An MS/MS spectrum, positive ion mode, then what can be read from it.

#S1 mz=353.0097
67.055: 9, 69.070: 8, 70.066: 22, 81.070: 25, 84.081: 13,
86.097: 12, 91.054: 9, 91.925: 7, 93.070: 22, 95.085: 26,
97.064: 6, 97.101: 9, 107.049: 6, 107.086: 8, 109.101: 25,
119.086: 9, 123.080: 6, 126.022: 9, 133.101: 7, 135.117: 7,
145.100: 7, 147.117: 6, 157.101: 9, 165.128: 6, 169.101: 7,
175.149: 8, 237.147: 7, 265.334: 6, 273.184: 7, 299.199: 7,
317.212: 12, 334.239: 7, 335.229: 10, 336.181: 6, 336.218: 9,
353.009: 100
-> By mass alone: 147.117 C11H15+, 135.117 C10H15+, 133.101 C10H13+, 119.086 C9H11+, 109.101 C8H13+, 107.086 C8H11+, 97.101 C7H13+, 95.085 C7H11+, 93.070 C7H9+, 91.054 C7H7+, 86.097 C5H12N+, 84.081 C5H10N+, 81.070 C6H9+, 70.066 C4H8N+, 69.070 C5H9+, 67.055 C5H7+. Commonly read as 91.054 (benzyl or tropylium), 86.097 (leucine or isoleucine immonium), 84.081 (lysine or pipecolate immonium), though other structures fit. Observed at 3.4 min.

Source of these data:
Source: Mus musculus
Instrument: Q Exactive
Preparation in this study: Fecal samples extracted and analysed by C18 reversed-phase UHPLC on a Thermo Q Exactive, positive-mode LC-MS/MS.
Treatment: sleep disruption
Method: C18 RP UHPLC, Q Exactive, positive mode
Medium: regular chow diet
Strain: C57BL/6N
Material: feces
Latitude and longitude as deposited: 42.06 N, 87.67 W
Time: day 2 of sleep disruption
Study: ONR MouseStudy
Keywords: Sleep Disruption
Repository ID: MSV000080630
